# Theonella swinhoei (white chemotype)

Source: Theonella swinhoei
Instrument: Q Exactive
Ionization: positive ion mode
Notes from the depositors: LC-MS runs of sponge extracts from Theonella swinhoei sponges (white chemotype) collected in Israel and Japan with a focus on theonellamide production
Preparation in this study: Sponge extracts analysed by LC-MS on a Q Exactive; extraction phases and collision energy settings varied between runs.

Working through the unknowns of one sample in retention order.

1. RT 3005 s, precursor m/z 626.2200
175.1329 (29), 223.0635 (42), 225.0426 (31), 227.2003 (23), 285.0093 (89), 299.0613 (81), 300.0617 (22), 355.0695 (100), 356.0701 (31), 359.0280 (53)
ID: Likely siloxane background ion. Estimated probability 0.95.

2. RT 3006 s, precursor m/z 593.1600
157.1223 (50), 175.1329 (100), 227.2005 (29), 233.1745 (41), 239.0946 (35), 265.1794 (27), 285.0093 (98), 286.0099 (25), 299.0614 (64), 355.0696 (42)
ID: Unassigned.

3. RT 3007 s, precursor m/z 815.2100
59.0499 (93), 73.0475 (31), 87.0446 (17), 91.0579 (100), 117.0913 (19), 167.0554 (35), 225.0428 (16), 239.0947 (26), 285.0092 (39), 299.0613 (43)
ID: Likely siloxane background ion. Estimated probability 0.95.

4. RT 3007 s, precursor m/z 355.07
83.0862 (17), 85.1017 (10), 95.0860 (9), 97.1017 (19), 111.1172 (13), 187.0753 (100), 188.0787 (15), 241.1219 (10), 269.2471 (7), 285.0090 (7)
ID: Low-mass fragments fit 111.1172 C8H15+, 97.1017 C7H13+, 95.0860 C7H11+, 85.1017 C6H13+, 83.0862 C6H11+.

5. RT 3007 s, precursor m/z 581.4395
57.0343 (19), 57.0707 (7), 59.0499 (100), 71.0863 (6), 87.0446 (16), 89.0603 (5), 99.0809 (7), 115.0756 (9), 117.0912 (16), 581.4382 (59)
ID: Low-mass fragments fit 117.0912 C6H13O2+, 115.0756 C6H11O2+, 99.0809 C6H11O+, 89.0603 C4H9O2+, 87.0446 C4H7O2+, 71.0863 C5H11+, 59.0499 C3H7O+, 57.0707 C4H9+, 57.0343 C3H5O+.

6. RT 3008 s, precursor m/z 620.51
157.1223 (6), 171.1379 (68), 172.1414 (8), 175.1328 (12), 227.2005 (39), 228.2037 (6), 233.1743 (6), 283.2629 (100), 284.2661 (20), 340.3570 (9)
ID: Unknown.

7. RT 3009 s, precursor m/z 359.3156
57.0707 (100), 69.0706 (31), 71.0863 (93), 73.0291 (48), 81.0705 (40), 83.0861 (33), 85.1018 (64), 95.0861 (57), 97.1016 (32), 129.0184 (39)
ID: Low-mass fragments fit 97.1016 C7H13+, 95.0861 C7H11+, 85.1018 C6H13+, 83.0861 C6H11+, 81.0705 C6H9+, 73.0291 C3H5O2+, 71.0863 C5H11+, 69.0706 C5H9+, 57.0707 C4H9+.

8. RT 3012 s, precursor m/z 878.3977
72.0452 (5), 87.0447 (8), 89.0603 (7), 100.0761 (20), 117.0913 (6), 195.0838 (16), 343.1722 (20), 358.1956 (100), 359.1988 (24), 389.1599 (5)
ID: Low-mass fragments fit 117.0913 C6H13O2+, 100.0761 C5H10NO+, 89.0603 C4H9O2+, 87.0447 C4H7O2+, 72.0452 C3H6NO+.

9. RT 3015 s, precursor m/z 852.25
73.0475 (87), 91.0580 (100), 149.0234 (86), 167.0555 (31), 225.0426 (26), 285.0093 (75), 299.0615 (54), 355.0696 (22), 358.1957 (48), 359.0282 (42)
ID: Not annotated.

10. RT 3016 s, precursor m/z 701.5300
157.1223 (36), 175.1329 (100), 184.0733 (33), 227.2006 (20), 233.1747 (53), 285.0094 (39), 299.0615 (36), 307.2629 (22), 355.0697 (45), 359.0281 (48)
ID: Likely siloxane background ion. Estimated probability 0.95.

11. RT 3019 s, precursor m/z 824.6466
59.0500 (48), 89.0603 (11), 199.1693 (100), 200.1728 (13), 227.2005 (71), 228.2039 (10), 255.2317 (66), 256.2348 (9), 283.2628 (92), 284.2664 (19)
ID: Low-mass fragments fit 89.0603 C4H9O2+, 59.0500 C3H7O+.

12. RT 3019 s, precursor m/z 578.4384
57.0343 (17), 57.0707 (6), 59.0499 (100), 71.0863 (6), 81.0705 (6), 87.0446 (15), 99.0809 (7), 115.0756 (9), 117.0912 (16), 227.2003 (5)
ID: Low-mass fragments fit 117.0912 C6H13O2+, 115.0756 C6H11O2+, 99.0809 C6H11O+, 87.0446 C4H7O2+, 81.0705 C6H9+, 71.0863 C5H11+, 59.0499 C3H7O+, 57.0707 C4H9+, 57.0343 C3H5O+.

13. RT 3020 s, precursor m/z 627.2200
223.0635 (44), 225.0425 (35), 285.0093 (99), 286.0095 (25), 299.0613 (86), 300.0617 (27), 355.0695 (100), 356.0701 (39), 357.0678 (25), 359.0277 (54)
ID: Likely siloxane background ion. Estimated probability 0.95.

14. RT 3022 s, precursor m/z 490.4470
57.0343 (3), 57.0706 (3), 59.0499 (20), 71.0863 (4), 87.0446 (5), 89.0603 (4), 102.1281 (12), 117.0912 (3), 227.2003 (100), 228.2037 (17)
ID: Low-mass fragments fit 102.1281 C6H16N+, 59.0499 C3H7O+.

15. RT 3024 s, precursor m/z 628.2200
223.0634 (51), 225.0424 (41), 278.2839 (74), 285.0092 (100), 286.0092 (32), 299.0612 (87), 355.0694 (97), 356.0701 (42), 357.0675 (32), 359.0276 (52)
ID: Likely siloxane background ion. Estimated probability 0.95.

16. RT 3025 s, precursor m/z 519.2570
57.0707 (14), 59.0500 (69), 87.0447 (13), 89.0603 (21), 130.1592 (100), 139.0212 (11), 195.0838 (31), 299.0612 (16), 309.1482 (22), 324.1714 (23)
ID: Low-mass fragments fit 130.1592 C8H20N+, 89.0603 C4H9O2+, 87.0447 C4H7O2+, 59.0500 C3H7O+, 57.0707 C4H9+.

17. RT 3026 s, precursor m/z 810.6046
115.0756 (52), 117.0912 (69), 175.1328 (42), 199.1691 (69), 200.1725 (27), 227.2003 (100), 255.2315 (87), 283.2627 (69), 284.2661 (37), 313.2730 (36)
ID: Low-mass fragments fit 115.0756 C6H11O2+.

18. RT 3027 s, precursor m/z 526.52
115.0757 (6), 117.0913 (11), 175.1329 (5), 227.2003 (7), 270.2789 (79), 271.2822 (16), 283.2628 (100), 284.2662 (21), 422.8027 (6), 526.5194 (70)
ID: Low-mass fragments fit 117.0913 C6H13O2+, 115.0757 C6H11O2+.

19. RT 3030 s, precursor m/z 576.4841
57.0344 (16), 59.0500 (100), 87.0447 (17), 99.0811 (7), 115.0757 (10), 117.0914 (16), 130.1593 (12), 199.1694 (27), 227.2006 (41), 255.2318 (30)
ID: Low-mass fragments fit 130.1593 C8H20N+, 117.0914 C6H13O2+, 115.0757 C6H11O2+, 99.0811 C6H11O+, 87.0447 C4H7O2+, 59.0500 C3H7O+, 57.0344 C3H5O+.

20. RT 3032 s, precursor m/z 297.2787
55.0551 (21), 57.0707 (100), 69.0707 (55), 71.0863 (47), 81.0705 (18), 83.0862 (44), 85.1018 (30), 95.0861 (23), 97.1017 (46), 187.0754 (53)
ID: Low-mass fragments fit 97.1017 C7H13+, 95.0861 C7H11+, 85.1018 C6H13+, 83.0862 C6H11+, 81.0705 C6H9+, 71.0863 C5H11+, 69.0707 C5H9+, 57.0707 C4H9+, 55.0551 C4H7+.

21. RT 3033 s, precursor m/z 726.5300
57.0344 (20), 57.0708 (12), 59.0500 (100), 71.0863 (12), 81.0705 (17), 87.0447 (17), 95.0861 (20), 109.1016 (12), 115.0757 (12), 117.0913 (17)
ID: Low-mass fragments fit 117.0913 C6H13O2+, 115.0757 C6H11O2+, 109.1016 C8H13+, 95.0861 C7H11+, 87.0447 C4H7O2+, 81.0705 C6H9+, 71.0863 C5H11+, 59.0500 C3H7O+, 57.0708 C4H9+, 57.0344 C3H5O+.

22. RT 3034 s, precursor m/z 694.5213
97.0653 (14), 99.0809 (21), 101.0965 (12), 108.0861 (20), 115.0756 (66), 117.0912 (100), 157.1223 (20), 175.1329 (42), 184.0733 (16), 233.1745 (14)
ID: Low-mass fragments fit 117.0912 C6H13O2+, 115.0756 C6H11O2+, 101.0965 C6H13O+, 99.0809 C6H11O+, 97.0653 C6H9O+.

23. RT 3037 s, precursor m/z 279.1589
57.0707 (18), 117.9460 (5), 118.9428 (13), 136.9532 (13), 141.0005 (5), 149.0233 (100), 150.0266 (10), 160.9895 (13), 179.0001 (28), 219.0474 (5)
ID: Low-mass fragments fit 57.0707 C4H9+.

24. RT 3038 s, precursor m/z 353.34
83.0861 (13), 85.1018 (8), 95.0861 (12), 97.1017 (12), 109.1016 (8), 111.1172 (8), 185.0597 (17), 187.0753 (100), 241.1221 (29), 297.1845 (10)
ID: Low-mass fragments fit 111.1172 C8H15+, 109.1016 C8H13+, 97.1017 C7H13+, 95.0861 C7H11+, 85.1018 C6H13+, 83.0861 C6H11+.

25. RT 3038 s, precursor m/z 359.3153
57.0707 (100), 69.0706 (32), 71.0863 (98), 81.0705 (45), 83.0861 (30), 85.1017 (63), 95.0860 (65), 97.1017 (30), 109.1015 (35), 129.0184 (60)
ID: Low-mass fragments fit 109.1015 C8H13+, 97.1017 C7H13+, 95.0860 C7H11+, 85.1017 C6H13+, 83.0861 C6H11+, 81.0705 C6H9+, 71.0863 C5H11+, 69.0706 C5H9+, 57.0707 C4H9+.

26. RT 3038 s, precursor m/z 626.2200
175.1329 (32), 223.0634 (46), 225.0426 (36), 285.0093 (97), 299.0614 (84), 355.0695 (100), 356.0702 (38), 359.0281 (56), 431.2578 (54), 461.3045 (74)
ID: Likely siloxane background ion. Estimated probability 0.95.

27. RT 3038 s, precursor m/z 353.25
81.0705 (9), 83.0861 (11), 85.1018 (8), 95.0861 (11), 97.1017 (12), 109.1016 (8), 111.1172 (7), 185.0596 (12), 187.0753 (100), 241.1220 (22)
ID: Low-mass fragments fit 111.1172 C8H15+, 109.1016 C8H13+, 97.1017 C7H13+, 95.0861 C7H11+, 85.1018 C6H13+, 83.0861 C6H11+, 81.0705 C6H9+.

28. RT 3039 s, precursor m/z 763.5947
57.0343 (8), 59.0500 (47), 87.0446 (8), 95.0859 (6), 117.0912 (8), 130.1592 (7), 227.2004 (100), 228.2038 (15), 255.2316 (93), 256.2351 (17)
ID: Low-mass fragments fit 130.1592 C8H20N+, 95.0859 C7H11+, 87.0446 C4H7O2+, 59.0500 C3H7O+, 57.0343 C3H5O+.

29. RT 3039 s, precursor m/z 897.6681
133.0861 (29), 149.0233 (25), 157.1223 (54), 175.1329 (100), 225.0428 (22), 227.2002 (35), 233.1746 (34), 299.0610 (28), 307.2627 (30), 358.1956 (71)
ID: Unknown.

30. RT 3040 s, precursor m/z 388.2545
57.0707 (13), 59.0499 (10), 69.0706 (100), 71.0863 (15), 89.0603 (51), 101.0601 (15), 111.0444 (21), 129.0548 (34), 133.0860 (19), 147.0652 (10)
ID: Low-mass fragments fit 111.0444 C6H7O2+, 101.0601 C5H9O2+, 89.0603 C4H9O2+, 71.0863 C5H11+, 69.0706 C5H9+, 59.0499 C3H7O+, 57.0707 C4H9+.

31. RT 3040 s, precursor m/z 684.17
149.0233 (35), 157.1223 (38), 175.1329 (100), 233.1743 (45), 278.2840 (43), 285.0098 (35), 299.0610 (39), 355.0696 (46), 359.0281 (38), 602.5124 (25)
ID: Unassigned.

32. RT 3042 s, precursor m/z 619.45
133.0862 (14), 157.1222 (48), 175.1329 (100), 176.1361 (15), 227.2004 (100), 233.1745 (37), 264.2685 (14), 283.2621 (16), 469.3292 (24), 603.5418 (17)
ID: Not annotated.

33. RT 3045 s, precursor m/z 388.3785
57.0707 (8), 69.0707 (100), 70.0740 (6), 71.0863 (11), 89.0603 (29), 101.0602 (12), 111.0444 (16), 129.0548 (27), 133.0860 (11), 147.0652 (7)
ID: Low-mass fragments fit 111.0444 C6H7O2+, 101.0602 C5H9O2+, 89.0603 C4H9O2+, 71.0863 C5H11+, 69.0707 C5H9+, 57.0707 C4H9+.

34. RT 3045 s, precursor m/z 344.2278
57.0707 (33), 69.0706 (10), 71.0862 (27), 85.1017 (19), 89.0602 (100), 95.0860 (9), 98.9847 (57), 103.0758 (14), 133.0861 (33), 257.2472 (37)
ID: Low-mass fragments fit 103.0758 C5H11O2+, 95.0860 C7H11+, 89.0602 C4H9O2+, 85.1017 C6H13+, 71.0862 C5H11+, 69.0706 C5H9+, 57.0707 C4H9+.
